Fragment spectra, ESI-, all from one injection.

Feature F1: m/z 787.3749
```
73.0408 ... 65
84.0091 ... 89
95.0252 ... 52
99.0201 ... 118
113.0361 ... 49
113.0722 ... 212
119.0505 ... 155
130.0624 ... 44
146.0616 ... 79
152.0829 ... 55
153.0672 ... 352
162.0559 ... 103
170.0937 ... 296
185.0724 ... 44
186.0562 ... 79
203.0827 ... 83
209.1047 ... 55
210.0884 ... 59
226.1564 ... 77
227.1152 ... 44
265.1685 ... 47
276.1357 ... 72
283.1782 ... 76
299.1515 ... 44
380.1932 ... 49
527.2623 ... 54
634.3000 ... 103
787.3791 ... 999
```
Small ions: 170.0937 C7H12N3O2-, 153.0672 C7H9N2O2-, 152.0829 C7H10N3O-, 113.0722 C5H9N2O-, 113.0361 C4H5N2O2-, 99.0201 C3H3N2O2-, 95.0252 C4H3N2O-, 84.0091 C3H2NO2-, 73.0408 C2H5N2O-. CE 27.5.

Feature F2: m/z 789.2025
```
59.0139 ... 47 = C2H3O2-
71.0138 ... 49 = C3H3O2-
85.0296 ... 64 = C4H5O2-
113.0244 ... 122 = C5H5O3-
133.0297 ... 356 = C8H5O2-
135.0454 ... 180 = C8H7O2-
161.0246 ... 999 = C9H5O3-
162.0286 ... 21
179.0352 ... 62 = C9H7O4-
461.1666 ... 26
623.1984 ... 744
624.2038 ... 59
```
Tentative composition C34H42ClO19-. CE 27.5.

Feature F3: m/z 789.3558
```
59.0139 ... 260 = C2H3O2-
71.0139 ... 101 = C3H3O2-
73.0295 ... 126 = C3H5O2-
83.0141 ... 27
85.0296 ... 44 = C4H5O2-
89.0247 ... 34
96.9601 ... 27
101.0246 ... 72 = C4H5O3-
113.0247 ... 51 = C5H5O3-
301.2184 ... 29
319.2280 ... 133 = C20H31O3-
481.2807 ... 45 = C26H41O8-
499.2918 ... 153 = C26H43O9-
541.3021 ... 999 = C28H45O10-
542.3053 ... 110
583.3126 ... 142 = C30H47O11-
584.3129 ... 21
```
Tentative composition C37H57O18-. CE 27.5.

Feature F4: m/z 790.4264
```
73.0408 ... 65 = C2H5N2O-
98.0248 ... 147 = C4H4NO2-
113.0722 ... 274 = C5H9N2O-
114.0561 ... 43 = C5H8NO2-
116.0506 ... 64 = C8H6N-
125.0723 ... 45 = C6H9N2O-
127.0514 ... 63 = C5H7N2O2-
142.0665 ... 60 = C10H8N-
153.0671 ... 131 = C7H9N2O2-
155.0829 ... 48 = C7H11N2O2-
167.0829 ... 64 = C8H11N2O2-
170.0936 ... 440 = C7H12N3O2-
184.1087 ... 46 = C8H14N3O2-
186.1249 ... 45 = C8H16N3O2-
209.1046 ... 51 = C9H13N4O2-
209.1295 ... 52 = C11H17N2O2-
223.1203 ... 63 = C10H15N4O2-
226.1564 ... 382 = C11H20N3O2-
241.1312 ... 64 = C10H17N4O3-
307.2137 ... 76
325.2244 ... 56
396.2614 ... 67
550.3363 ... 413 = C26H44N7O6-
551.3379 ... 51
595.3013 ... 51 = C29H39N8O6-
637.3471 ... 205 = C32H45N8O6-
661.3690 ... 197 = C31H49N8O8-
790.4261 ... 999 = C40H56N9O8- (precursor)
```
Tentative composition C40H56N9O8-. Likely class: Carboxylic acids and derivatives. CE 27.5.

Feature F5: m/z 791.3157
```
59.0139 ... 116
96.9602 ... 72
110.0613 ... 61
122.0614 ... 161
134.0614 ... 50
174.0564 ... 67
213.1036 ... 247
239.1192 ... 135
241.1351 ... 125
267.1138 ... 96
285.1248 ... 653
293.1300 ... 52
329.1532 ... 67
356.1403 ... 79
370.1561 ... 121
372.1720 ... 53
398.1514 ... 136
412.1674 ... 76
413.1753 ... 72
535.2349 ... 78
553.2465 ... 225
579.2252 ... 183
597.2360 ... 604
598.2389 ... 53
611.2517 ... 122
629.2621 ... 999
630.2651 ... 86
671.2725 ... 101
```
Mass differences fit C6H10O5 to 629.2621, C6H12O6 to 611.2517. Small ions: 122.0614 C7H8NO-, 110.0613 C6H8NO-, 59.0139 C2H3O2-. CE 27.5.

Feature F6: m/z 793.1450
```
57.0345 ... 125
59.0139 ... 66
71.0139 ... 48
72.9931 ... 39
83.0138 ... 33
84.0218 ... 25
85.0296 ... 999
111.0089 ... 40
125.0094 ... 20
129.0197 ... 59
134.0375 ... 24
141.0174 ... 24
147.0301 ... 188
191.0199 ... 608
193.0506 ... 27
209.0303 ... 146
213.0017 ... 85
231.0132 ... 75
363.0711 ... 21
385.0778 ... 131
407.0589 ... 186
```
Small ions: 147.0301 C5H7O5-, 129.0197 C5H5O4-, 85.0296 C4H5O2-, 59.0139 C2H3O2-, 57.0345 C3H5O-. CE 27.5.

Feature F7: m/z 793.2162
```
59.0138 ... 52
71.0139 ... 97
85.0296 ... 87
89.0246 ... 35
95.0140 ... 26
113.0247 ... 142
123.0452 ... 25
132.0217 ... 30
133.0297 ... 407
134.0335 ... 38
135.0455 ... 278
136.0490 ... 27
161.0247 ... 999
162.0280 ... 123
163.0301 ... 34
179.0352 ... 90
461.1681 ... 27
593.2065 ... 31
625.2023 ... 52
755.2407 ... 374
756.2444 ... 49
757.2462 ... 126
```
Small ions: 113.0247 C5H5O3-, 85.0296 C4H5O2-, 71.0139 C3H3O2-, 59.0138 C2H3O2-. CE 27.5.

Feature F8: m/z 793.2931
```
59.0139 ... 63 = C2H3O2-
61.9883 ... 187
71.0139 ... 24
99.0091 ... 20
121.0297 ... 111 = C7H5O2-
147.0453 ... 38
149.0245 ... 632 = C8H5O3-
150.0283 ... 20
164.0480 ... 493 = C9H8O3-•
175.0039 ... 27
179.0716 ... 52 = C10H11O3-
190.0273 ... 66
205.0506 ... 92 = C11H9O4-
207.1392 ... 23
208.0373 ... 33
223.0612 ... 999 = C11H11O5-
224.0644 ... 22
```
Tentative composition C38H49O18-. CE 27.5.

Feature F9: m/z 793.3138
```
59.0139 ... 460 = C2H3O2-
71.0139 ... 99 = C3H3O2-
85.0300 ... 36
89.0246 ... 99 = C3H5O3-
101.0244 ... 57 = C4H5O3-
115.0660 ... 26
119.0354 ... 24
132.0306 ... 22
163.1126 ... 31
207.1028 ... 59 = C12H15O3-
223.0619 ... 60 = C11H11O5-
225.0673 ... 28
384.4223 ... 28
387.1664 ... 999 = C18H27O9-
387.2177 ... 50 = C23H31O5-
388.1695 ... 32
544.0532 ... 32
```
Tentative composition C35H53O20-. CE 27.5.

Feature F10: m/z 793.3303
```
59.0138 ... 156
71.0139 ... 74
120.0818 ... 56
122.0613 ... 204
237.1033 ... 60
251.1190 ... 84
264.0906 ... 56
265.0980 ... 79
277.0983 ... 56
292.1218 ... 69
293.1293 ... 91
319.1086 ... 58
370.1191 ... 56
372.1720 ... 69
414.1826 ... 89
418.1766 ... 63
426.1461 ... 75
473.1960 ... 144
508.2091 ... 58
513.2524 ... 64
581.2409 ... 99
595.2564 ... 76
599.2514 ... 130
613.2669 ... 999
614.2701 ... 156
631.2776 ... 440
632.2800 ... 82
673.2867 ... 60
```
Mass differences fit C6H10O5 to 631.2776, C6H12O6 to 613.2669. Small ions: 122.0613 C7H8NO-, 120.0818 C8H10N-, 71.0139 C3H3O2-, 59.0138 C2H3O2-. CE 27.5.

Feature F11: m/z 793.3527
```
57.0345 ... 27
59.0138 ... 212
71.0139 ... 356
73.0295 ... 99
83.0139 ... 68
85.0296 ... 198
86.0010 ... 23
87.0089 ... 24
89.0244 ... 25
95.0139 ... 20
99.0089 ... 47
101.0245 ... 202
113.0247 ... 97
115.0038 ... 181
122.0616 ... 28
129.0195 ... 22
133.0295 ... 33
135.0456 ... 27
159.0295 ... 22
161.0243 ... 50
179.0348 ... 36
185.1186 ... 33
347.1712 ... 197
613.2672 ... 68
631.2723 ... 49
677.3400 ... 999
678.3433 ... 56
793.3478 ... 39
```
Small ions: 115.0038 C4H3O4-, 113.0247 C5H5O3-, 101.0245 C4H5O3-, 85.0296 C4H5O2-, 83.0139 C4H3O2-, 73.0295 C3H5O2-, 71.0139 C3H3O2-, 59.0138 C2H3O2-. CE 27.5.

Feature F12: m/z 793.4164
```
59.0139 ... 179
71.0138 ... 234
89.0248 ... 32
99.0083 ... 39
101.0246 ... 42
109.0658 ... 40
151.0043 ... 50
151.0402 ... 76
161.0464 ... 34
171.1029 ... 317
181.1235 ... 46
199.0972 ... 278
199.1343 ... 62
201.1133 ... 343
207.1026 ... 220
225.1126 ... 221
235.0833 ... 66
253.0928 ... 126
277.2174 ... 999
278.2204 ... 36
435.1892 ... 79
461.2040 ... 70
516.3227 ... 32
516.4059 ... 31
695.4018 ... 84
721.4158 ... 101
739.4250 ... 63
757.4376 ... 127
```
Small ions: 171.1029 C9H15O3-, 71.0138 C3H3O2-, 59.0139 C2H3O2-. CE 27.5.

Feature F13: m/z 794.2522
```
59.0138 ... 70 = C2H3O2-
71.0139 ... 68 = C3H3O2-
85.0296 ... 66 = C4H5O2-
89.0247 ... 26
113.0246 ... 98 = C5H5O3-
131.0352 ... 24
132.0218 ... 28
133.0297 ... 449 = C8H5O2-
134.0383 ... 30
135.0454 ... 128 = C8H7O2-
161.0246 ... 999 = C9H5O3-
162.0279 ... 41
179.0351 ... 63 = C9H7O4-
794.2518 ... 405 = C36H44NO19- (precursor)
```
Tentative composition C36H44NO19-. CE 27.5.

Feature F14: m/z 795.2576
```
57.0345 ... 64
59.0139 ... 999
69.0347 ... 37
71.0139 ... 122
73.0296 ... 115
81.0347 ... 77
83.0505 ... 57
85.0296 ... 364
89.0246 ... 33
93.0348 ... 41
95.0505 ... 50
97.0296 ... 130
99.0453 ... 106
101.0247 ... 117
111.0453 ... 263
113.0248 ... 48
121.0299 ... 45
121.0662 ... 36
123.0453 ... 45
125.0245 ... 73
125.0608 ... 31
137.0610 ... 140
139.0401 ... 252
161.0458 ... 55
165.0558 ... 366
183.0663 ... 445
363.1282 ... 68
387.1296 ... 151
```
Small ions: 161.0458 C6H9O5-, 139.0401 C7H7O3-, 125.0245 C6H5O3-, 111.0453 C6H7O2-, 101.0247 C4H5O3-, 99.0453 C5H7O2-, 97.0296 C5H5O2-, 85.0296 C4H5O2-, 83.0505 C5H7O-, 81.0347 C5H5O-, 73.0296 C3H5O2-, 71.0139 C3H3O2-, 59.0139 C2H3O2-, 57.0345 C3H5O-. CE 27.5.

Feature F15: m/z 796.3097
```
59.0138 ... 761 = C2H3O2-
71.0138 ... 555 = C3H3O2-
72.9929 ... 26
73.0295 ... 87 = C3H5O2-
83.0139 ... 33
85.0296 ... 107 = C4H5O2-
87.0088 ... 206 = C3H3O3-
89.0245 ... 642 = C3H5O3-
95.0138 ... 32
97.0299 ... 26
101.0245 ... 488 = C4H5O3-
113.0247 ... 240 = C5H5O3-
119.0352 ... 119 = C4H7O4-
125.0244 ... 73 = C6H5O3-
130.0875 ... 48 = C6H12NO2-
131.0349 ... 71 = C5H7O4-
143.0350 ... 114 = C6H7O4-
161.0454 ... 97 = C6H9O5-
179.0562 ... 329 = C6H11O6-
203.0564 ... 65 = C8H11O6-
221.0668 ... 143 = C8H13O7-
323.0993 ... 30
341.1091 ... 230 = C12H21O11-
383.1196 ... 641 = C14H23O12-
443.1401 ... 118 = C16H27O14-
485.1508 ... 135 = C18H29O15-
665.2151 ... 999 = C24H41O21-
666.2178 ... 96
```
Tentative composition C30H54NO23-. CE 27.5.

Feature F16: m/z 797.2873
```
59.0139 ... 71 = C2H3O2-
71.0139 ... 50 = C3H3O2-
73.0295 ... 26
85.0296 ... 60 = C4H5O2-
101.0244 ... 21
113.0247 ... 21
132.0219 ... 31
133.0297 ... 393 = C8H5O2-
134.0378 ... 101 = C8H6O2-•
135.0454 ... 169 = C8H7O2-
160.0167 ... 45
161.0246 ... 999 = C9H5O3-
162.0278 ... 33
163.0407 ... 53 = C9H7O3-
165.0193 ... 20
175.0400 ... 40 = C10H7O3-
179.0351 ... 92 = C9H7O4-
193.0508 ... 84 = C10H9O4-
711.2855 ... 53
753.2977 ... 490 = C36H49O17-
754.3080 ... 51
```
Tentative composition C37H49O19-. CE 27.5.

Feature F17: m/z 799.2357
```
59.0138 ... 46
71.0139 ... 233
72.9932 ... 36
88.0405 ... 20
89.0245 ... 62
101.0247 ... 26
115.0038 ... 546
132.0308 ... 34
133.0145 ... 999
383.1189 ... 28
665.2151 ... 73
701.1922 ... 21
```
Small ions: 115.0038 C4H3O4-, 89.0245 C3H5O3-, 71.0139 C3H3O2-. CE 27.5.

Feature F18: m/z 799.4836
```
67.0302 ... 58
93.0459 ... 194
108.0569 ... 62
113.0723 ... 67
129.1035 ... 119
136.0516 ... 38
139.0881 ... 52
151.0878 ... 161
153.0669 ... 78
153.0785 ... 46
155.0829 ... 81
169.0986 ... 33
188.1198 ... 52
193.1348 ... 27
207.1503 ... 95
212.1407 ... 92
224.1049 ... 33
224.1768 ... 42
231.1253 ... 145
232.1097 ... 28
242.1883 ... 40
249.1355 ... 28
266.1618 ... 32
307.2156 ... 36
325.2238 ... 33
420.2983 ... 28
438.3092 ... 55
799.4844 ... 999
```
Small ions: 169.0986 C8H13N2O2-, 155.0829 C7H11N2O2-, 153.0785 C6H9N4O-, 153.0669 C7H9N2O2-, 151.0878 C8H11N2O-, 139.0881 C7H11N2O-, 129.1035 C6H13N2O-, 113.0723 C5H9N2O-, 108.0569 C5H6N3-, 93.0459 C5H5N2-, 67.0302 C3H3N2-. CE 27.5.

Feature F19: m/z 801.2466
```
57.0345 ... 131 = C3H5O-
59.0139 ... 168 = C2H3O2-
71.0139 ... 95 = C3H3O2-
73.0295 ... 62 = C3H5O2-
75.0087 ... 30
83.0139 ... 49 = C4H3O2-
85.0296 ... 999 = C4H5O2-
101.0246 ... 60 = C4H5O3-
111.0088 ... 71 = C5H3O3-
113.0246 ... 35
129.0195 ... 152 = C5H5O4-
134.0375 ... 80
135.0455 ... 26
147.0299 ... 55 = C5H7O5-
161.0246 ... 34
162.0323 ... 23
173.0093 ... 72 = C6H5O6-
179.0346 ... 27
191.0200 ... 205 = C6H7O7-
193.0508 ... 68 = C10H9O4-
367.0673 ... 43 = C16H15O10-
371.1146 ... 23
371.1705 ... 28
383.1144 ... 62 = C21H19O7-
389.1819 ... 125 = C18H29O9-
519.2083 ... 67 = C23H35O13-
563.1964 ... 47
581.2092 ... 114 = C24H37O16-
```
Tentative composition C35H45O21-. CE 27.5.

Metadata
Source given for the study: Leonurus japonicus
Acquired on: Q Exactive
Data set: Reference metabolome of Leonurus japonicus, several tissues, redundant spectra removed
